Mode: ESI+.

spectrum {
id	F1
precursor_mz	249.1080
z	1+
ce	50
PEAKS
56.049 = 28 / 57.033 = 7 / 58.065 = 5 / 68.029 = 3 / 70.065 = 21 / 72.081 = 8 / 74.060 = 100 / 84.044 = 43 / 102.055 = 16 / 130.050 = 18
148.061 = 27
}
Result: [M+H]+ of C9H16N2O6; a weak lead is Thr-Glu, CC(O)C(N)C(=O)NC(CCC(=O)O)C(=O)O or something close to it. tR 11.5 min.
Peaks: m/z 148.061 C5H10NO4+ loss of C4H7NO2; m/z 130.050 C5H8NO3+ loss of C4H9NO3; m/z 102.055 C4H8NO2+ loss of C5H9NO4; m/z 84.044 C4H6NO+ loss of C5H11NO5; m/z 74.060 C3H8NO+ loss of C6H9NO5; m/z 72.081 C4H10N+ loss of C5H7NO6; m/z 70.065 C4H8N+ loss of C5H9NO6; m/z 58.065 C3H8N+ loss of C6H9NO6; m/z 57.033 C3H5O+ loss of C6H12N2O5; m/z 56.049 C3H6N+ loss of C6H11NO6
Chance of each structure for C9H16N2O6 [M+H]+: 0.42 Thr-Glu, CC(O)C(N)C(=O)NC(CCC(=O)O)C(=O)O; 0.58 something else

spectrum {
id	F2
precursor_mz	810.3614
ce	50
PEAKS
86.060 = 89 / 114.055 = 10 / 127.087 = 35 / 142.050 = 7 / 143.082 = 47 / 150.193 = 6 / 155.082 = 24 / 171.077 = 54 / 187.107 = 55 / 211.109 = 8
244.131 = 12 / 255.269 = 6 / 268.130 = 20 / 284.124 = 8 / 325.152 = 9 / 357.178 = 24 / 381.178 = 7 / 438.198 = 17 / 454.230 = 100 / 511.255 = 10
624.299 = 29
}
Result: Ion C34H52N9O14+, likely [M+H]+ of C34H51N9O14; structure open. tR 11.5 min.
Peaks: m/z 624.299 C27H42N7O10+ loss of C7H10N2O4; m/z 381.178 C18H21N8O2+; m/z 357.178 C16H21N8O2+; m/z 325.152 C15H17N8O+; m/z 255.269 C17H35O+; m/z 244.131 C13H16N4O+•; m/z 187.107 C8H15N2O3+; m/z 171.077 C7H11N2O3+; m/z 155.082 C7H11N2O2+; m/z 143.082 C6H11N2O2+; m/z 142.050 C6H8NO3+; m/z 127.087 C6H11N2O+; m/z 114.055 C5H8NO2+; m/z 86.060 C4H8NO+
Chance of each structure for C34H51N9O14 [M+H]+: 0.14 CC(NC(=O)C1CCCN1C(=O)CNC(=O)C1CC(O)CN1C(=O)C1CCCN1C(=O)CNC(=O)C1CC(O)CN1C(=O)C(CCC(=O)O)NC(=O)CN)C(=O)O (in silico); 0.86 something else

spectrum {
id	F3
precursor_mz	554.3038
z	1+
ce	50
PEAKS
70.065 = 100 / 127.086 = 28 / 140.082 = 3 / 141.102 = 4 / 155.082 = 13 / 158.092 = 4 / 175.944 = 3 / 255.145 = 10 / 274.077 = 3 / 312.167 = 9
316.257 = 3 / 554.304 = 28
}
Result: Ion C23H40N9O7+, likely [M+H]+ of C23H39N9O7; structure open. tR 11.5 min.
Peaks: m/z 554.304 C23H40N9O7+ (precursor); m/z 312.167 C13H22N5O4+; m/z 255.145 C11H19N4O3+; m/z 158.092 C6H12N3O2+; m/z 155.082 C7H11N2O2+; m/z 127.086 C6H11N2O+; m/z 70.065 C4H8N+
Chance of each structure for C23H39N9O7 [M+H]+: 0.33 CC(NC(=O)C1CCCN1C(=O)CN)C(=O)NCC(=O)N1CCCC1C(=O)NC(CCCN=C(N)N)C(=O)O; 0.67 something else

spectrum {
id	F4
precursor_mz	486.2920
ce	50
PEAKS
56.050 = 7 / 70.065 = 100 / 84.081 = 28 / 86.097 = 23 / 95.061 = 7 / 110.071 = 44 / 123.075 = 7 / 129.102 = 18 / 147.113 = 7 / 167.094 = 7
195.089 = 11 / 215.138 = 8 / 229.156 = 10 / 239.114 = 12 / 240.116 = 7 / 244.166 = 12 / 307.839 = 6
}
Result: Ion C22H40N5O7+, likely [M+H]+ of C22H39N5O7; structure open. Likely class: Polypeptides. tR 11.5 min.
Peaks: m/z 244.166 C11H22N3O3+; m/z 239.114 C10H15N4O3+; m/z 195.089 C10H13NO3+•; m/z 167.094 C7H11N4O+; m/z 147.113 C6H15N2O2+; m/z 129.102 C6H13N2O+; m/z 110.071 C5H8N3+; m/z 95.061 C5H7N2+; m/z 86.097 C5H12N+; m/z 84.081 C5H10N+; m/z 70.065 C4H8N+; m/z 56.050 C3H6N+

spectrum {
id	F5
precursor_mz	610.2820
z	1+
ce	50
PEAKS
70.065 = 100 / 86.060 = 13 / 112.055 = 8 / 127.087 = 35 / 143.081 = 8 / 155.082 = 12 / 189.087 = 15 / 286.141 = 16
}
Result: [M+H]+ of C26H39N7O10; a weak lead is NCC(=O)N1CCCC1C(=O)N1CC(O)CC1C(=O)NCC(=O)N1CCCC1C(=O)N1CC(O)CC1C(=O)NCC(=O)O or something close to it. tR 11.5 min.
Peaks: m/z 286.141 C13H16N7O+; m/z 189.087 C7H13N2O4+; m/z 155.082 C7H11N2O2+; m/z 143.081 C6H11N2O2+; m/z 127.087 C6H11N2O+; m/z 86.060 C4H8NO+; m/z 70.065 C4H8N+
Chance of each structure for C26H39N7O10 [M+H]+: 0.55 NCC(=O)N1CCCC1C(=O)N1CC(O)CC1C(=O)NCC(=O)N1CCCC1C(=O)N1CC(O)CC1C(=O)NCC(=O)O; 0.45 something else

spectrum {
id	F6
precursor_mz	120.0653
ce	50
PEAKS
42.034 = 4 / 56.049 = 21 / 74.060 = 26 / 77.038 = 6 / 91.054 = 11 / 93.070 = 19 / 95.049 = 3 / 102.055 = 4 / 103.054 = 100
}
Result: Ion C4H10NO3+, likely [M+H]+ of C4H9NO3; structure open. tR 11.5 min.

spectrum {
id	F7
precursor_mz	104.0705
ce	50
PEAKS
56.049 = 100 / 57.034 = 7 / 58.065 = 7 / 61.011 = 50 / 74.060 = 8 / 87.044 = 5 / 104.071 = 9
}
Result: Ion C4H10NO2+, likely [M+H]+ of C4H9NO2; structure open. tR 11.5 min.
Peaks: m/z 104.071 C4H10NO2+ (precursor); m/z 87.044 C4H7O2+ loss of NH3; m/z 74.060 C3H8NO+ loss of CH2O; m/z 58.065 C3H8N+ loss of CH2O2; m/z 57.034 C3H5O+ loss of CH5NO; m/z 56.049 C3H6N+ loss of CH4O2
Chance of each structure for C4H9NO2 [M+H]+: 0.11 (3-aminooxetan-3-yl)methanol, NC1(CO)COC1; 0.89 something else

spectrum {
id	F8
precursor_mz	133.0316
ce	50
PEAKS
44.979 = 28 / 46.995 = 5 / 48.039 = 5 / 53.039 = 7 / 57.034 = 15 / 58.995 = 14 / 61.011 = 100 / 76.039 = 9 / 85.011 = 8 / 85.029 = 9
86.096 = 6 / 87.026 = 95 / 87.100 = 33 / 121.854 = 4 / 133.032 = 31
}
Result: Ion C5H9O2S+, likely [M+H]+ of C5H8O2S; structure open. The spectrum may be mixed. tR 11.5 min.
Peaks: m/z 133.032 C5H9O2S+ (precursor); m/z 87.026 C4H7S+ loss of CH2O2; m/z 85.029 C4H5O2+ loss of CH4S; m/z 85.011 C4H5S+ loss of CH4O2; m/z 61.011 C2H5S+ loss of C3H4O2; m/z 58.995 C2H3S+ loss of C3H6O2; m/z 57.034 C3H5O+ loss of C2H4OS; m/z 53.039 C4H5+ loss of CH4O2S; m/z 46.995 CH3S+ loss of C4H6O2; m/z 44.979 CHS+ loss of C4H8O2
Chance of each structure for C5H8O2S [M+H]+: 0.19 3-methylsulfanyloxolan-2-one, CSC1CCOC1=O; 0.81 something else

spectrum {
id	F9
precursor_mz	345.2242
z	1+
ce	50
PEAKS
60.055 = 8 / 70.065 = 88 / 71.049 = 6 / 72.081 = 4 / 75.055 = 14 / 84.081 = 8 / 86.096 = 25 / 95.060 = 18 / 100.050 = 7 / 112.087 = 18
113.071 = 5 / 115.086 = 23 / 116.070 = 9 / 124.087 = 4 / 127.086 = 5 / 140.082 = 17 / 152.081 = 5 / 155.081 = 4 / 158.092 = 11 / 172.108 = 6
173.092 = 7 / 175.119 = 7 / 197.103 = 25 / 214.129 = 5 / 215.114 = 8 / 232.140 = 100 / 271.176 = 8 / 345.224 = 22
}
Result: [M+H]+ of C14H28N6O4; a weak lead is Gly-Arg-Ile, CCC(C)C(NC(=O)C(CCCN=C(N)N)NC(=O)CN)C(=O)O or something close to it. tR 11.5 min.
Peaks: m/z 345.224 C14H29N6O4+ (precursor); m/z 271.176 C12H23N4O3+ loss of C2H6N2O; m/z 232.140 C8H18N5O3+ loss of C6H11NO; m/z 215.114 C8H15N4O3+ loss of C6H14N2O; m/z 214.129 C8H16N5O2+ loss of C6H13NO2; m/z 197.103 C8H13N4O2+ loss of C6H16N2O2; m/z 175.119 C6H15N4O2+ loss of C8H14N2O2; m/z 173.092 C7H13N2O3+ loss of C7H16N4O; m/z 172.108 C7H14N3O2+ loss of C7H15N3O2; m/z 158.092 C6H12N3O2+ loss of C8H17N3O2; m/z 155.081 C7H11N2O2+ loss of C7H18N4O2; m/z 152.081 C7H10N3O+ loss of C7H19N3O3; m/z 140.082 C6H10N3O+; m/z 127.086 C6H11N2O+; m/z 124.087 C6H10N3+; m/z 116.070 C5H10NO2+; m/z 115.086 C5H11N2O+; m/z 113.071 C5H9N2O+; m/z 112.087 C5H10N3+; m/z 100.050 C3H6N3O+; m/z 95.060 C5H7N2+; m/z 86.096 C5H12N+; m/z 84.081 C5H10N+; m/z 75.055 C2H7N2O+; m/z 71.049 C4H7O+; m/z 70.065 C4H8N+

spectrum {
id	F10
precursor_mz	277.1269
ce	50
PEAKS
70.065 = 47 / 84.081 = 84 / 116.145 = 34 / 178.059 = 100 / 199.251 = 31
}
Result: Ion formula probably C11H18N4NaO3+. tR 11.5 min.
Peaks: m/z 178.059 C6H9N3NaO2+ loss of C5H9NO; m/z 84.081 C5H10N+ loss of C6H8N3NaO3; m/z 70.065 C4H8N+
Chance of each structure for C11H18N4O3 [M+Na]+: 0.14 Pimonidazole, O=[N+]([O-])c1nccn1CC(O)CN1CCCCC1; 0.86 something else

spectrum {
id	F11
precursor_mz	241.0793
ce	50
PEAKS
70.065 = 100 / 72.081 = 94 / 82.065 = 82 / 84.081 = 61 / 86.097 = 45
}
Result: Ion formula probably C8H14N2NaO5+. A better scan would help confirm this. The spectrum may be mixed. tR 11.5 min.
Peaks: m/z 86.097 C5H12N+ loss of C3H2NNaO5; m/z 84.081 C5H10N+ loss of C3H4NNaO5; m/z 82.065 C5H8N+ loss of C3H6NNaO5; m/z 72.081 C4H10N+ loss of C4H4NNaO5; m/z 70.065 C4H8N+ loss of C4H6NNaO5
Chance of each structure for C8H14N2O5 [M+Na]+: 0.20 Alanine glutamate, CC(N)C(=O)NC(CCC(=O)O)C(=O)O; 0.80 something else

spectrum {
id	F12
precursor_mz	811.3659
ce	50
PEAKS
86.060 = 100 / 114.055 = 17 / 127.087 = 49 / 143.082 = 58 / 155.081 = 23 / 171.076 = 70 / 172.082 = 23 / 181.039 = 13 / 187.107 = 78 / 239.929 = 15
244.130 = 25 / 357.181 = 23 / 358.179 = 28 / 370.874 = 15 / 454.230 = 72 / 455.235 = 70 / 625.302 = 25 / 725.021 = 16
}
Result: Ion C34H52N9O14+, likely [M+H]+ of C34H51N9O14; structure open. What was isolated is the M+1 isotope of that ion. tR 11.5 min.

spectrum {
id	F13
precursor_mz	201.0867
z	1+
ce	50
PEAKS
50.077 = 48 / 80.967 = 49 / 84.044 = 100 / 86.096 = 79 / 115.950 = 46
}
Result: Ion formula probably C8H13N2O4+. tR 11.5 min.
Peaks: m/z 86.096 C5H12N+ loss of C3HNO4; m/z 84.044 C4H6NO+ loss of C4H7NO3

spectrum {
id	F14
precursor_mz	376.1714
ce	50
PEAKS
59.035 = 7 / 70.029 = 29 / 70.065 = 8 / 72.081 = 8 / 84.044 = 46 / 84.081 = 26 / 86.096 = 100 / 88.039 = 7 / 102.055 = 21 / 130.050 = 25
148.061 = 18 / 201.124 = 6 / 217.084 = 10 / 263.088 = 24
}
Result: Ion C15H26N3O8+, likely [M+H]+ of C15H25N3O8; structure open. tR 11.5 min.
Peaks: m/z 263.088 C9H15N2O7+ loss of C6H11NO; m/z 201.124 C9H17N2O3+ loss of C6H9NO5; m/z 148.061 C5H10NO4+; m/z 130.050 C5H8NO3+; m/z 102.055 C4H8NO2+; m/z 88.039 C3H6NO2+; m/z 86.096 C5H12N+; m/z 84.081 C5H10N+; m/z 84.044 C4H6NO+; m/z 72.081 C4H10N+; m/z 70.065 C4H8N+; m/z 70.029 C3H4NO+
Chance of each structure for C15H25N3O8 [M+H]+: 0.13 Leu-Asp-Glu, CC(C)CC(N)C(=O)NC(CC(=O)O)C(=O)NC(CCC(=O)O)C(=O)O; 0.08 Ile-Asp-Glu, CCC(C)C(N)C(=O)NC(CC(=O)O)C(=O)NC(CCC(=O)O)C(=O)O; 0.79 something else

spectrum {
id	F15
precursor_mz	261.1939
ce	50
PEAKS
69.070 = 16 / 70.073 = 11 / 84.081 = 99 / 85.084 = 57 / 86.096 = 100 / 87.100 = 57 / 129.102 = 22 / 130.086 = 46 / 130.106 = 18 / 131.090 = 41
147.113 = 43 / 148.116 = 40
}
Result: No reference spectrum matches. No confident formula. Small ions: 147.113 C6H15N2O2+, 130.086 C6H12NO2+, 129.102 C6H13N2O+, 86.096 C5H12N+, 84.081 C5H10N+, 69.070 C5H9+. Commonly read as 86.096 (leucine or isoleucine immonium), 84.081 (lysine or pipecolate immonium), though other structures fit. The spectrum may be mixed. tR 11.5 min.

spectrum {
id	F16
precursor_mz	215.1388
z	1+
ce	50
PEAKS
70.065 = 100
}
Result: Likely H-Pro-Val-OH, CC(C)C(NC(=O)C1CCCN1)C(=O)O or a close isomer (C10H18N2O3, [M+H]+). tR 11.5 min.
Peaks: m/z 70.065 C4H8N+ loss of C6H11NO3
Chance of each structure for C10H18N2O3 [M+H]+: 0.78 H-Pro-Val-OH, CC(C)C(NC(=O)C1CCCN1)C(=O)O; 0.22 something else

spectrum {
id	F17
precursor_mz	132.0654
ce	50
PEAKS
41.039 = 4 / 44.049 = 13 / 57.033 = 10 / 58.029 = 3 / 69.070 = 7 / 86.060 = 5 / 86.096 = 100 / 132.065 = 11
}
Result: Ion formula C5H10NO3+; adduct and structure open. Some main peaks are unassigned, so the spectrum may be mixed. The spectrum may be mixed. tR 11.5 min.

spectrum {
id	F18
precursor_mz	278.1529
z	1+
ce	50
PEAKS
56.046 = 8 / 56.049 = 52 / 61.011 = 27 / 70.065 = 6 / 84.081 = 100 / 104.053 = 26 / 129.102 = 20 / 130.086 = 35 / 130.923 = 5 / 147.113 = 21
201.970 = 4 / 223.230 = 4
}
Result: [M+H]+ of C11H23N3O3S; a weak lead is methionyllysine, CSCCC(N)C(=O)NC(CCCCN)C(=O)O or something close to it. tR 11.5 min.
Peaks: m/z 147.113 C6H15N2O2+ loss of C5H9NOS; m/z 130.086 C6H12NO2+ loss of C5H12N2OS; m/z 129.102 C6H13N2O+ loss of C5H11NO2S; m/z 104.053 C4H10NS+ loss of C7H14N2O3; m/z 84.081 C5H10N+ loss of C6H14N2O3S; m/z 70.065 C4H8N+; m/z 61.011 C2H5S+; m/z 56.049 C3H6N+
Chance of each structure for C11H23N3O3S [M+H]+: 0.64 methionyllysine, CSCCC(N)C(=O)NC(CCCCN)C(=O)O; 0.36 something else

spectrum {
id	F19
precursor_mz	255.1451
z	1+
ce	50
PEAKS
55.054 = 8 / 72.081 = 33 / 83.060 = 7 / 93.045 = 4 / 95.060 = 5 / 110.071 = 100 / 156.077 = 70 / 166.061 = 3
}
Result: Likely valylhistidine, CC(C)C(N)C(=O)NC(Cc1cnc[nH]1)C(=O)O or a close isomer (C11H18N4O3, [M+H]+). tR 11.5 min.
Peaks: m/z 156.077 C6H10N3O2+ loss of C5H9NO; m/z 110.071 C5H8N3+ loss of C6H11NO3; m/z 95.060 C5H7N2+ loss of C6H12N2O3; m/z 83.060 C4H7N2+ loss of C7H12N2O3; m/z 72.081 C4H10N+ loss of C7H9N3O3; m/z 55.054 C4H7+
Chance of each structure for C11H18N4O3 [M+H]+: 0.73 valylhistidine, CC(C)C(N)C(=O)NC(Cc1cnc[nH]1)C(=O)O; 0.27 something else

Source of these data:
Organism: Escherichia coli
Mass spectrometer: Thermo Orbitrap Exploris 240
Strain: clinical isolate
Time: 2 h
Material: culture supernatant
Dose: 4x MIC
Dataset: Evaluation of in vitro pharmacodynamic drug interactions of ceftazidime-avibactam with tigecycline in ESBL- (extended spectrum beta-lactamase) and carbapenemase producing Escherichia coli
